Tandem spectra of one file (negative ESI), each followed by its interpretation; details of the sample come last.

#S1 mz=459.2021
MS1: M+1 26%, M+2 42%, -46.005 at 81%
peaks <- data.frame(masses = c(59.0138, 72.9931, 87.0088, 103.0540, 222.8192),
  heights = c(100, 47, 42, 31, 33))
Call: Ion formula probably C25H31O8-. RT 78 s. CE 30.
Peak assignments: 87.0088 C3H3O3-; 72.9931 C2HO3-; 59.0138 C2H3O2-

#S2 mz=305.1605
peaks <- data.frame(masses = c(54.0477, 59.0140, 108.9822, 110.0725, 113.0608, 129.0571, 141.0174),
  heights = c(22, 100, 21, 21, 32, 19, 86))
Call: Ion formula probably C14H25O7-. This scan alone may not settle the call. The spectrum may be mixed. RT 77 s. CE 30.
Peak assignments: 113.0608 C6H9O2-; 59.0140 C2H3O2-

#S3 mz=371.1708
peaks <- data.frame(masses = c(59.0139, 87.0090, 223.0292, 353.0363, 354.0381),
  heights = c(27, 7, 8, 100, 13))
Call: Ion formula probably C18H27O8-. This scan alone may not settle the call. Some main peaks are unassigned, so the spectrum may be mixed. The spectrum may be mixed. RT 77 s. CE 30.

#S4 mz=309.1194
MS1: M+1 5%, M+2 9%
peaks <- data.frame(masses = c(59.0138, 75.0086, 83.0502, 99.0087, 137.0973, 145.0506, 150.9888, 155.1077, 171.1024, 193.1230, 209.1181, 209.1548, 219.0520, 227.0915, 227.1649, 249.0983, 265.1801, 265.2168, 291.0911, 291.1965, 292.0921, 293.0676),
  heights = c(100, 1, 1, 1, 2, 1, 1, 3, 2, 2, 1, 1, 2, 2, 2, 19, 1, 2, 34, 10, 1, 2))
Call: Mass differences fit C2H4O2 to 249.0983. RT 78 s. CE 30.

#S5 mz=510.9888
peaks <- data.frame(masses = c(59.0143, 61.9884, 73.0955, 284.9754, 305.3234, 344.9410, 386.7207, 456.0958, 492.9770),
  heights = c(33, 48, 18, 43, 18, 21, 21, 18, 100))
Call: Likely inorganic or metal-containing ion. The spectrum may be mixed. RT 77 s. CE 30.

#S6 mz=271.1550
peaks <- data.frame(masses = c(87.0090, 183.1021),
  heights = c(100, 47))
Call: Ion formula probably C14H23O5-. The spectrum may be mixed. RT 77 s. CE 30.
Peak assignments: 183.1021 C10H15O3-; 87.0090 C3H3O3-

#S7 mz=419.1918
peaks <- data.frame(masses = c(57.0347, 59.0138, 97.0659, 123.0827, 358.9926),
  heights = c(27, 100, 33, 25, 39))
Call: Composition C19H31O10-; not identified further. This scan alone may not settle the call. The spectrum may be mixed. RT 77 s. CE 30.
Peak assignments: 97.0659 C6H9O-; 59.0138 C2H3O2-; 57.0347 C3H5O-

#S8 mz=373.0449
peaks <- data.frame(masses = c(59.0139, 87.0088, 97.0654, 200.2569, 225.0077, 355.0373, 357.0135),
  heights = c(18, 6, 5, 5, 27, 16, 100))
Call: Tentative formulas, best first: C12H13N4O8S- (80% of fragment height). RT 78 s. CE 30.

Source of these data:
Instrument: Thermo Orbitrap ID-X Tribrid
Method: negative mode lipidomics, C18
Run type: pooled QC
Sample: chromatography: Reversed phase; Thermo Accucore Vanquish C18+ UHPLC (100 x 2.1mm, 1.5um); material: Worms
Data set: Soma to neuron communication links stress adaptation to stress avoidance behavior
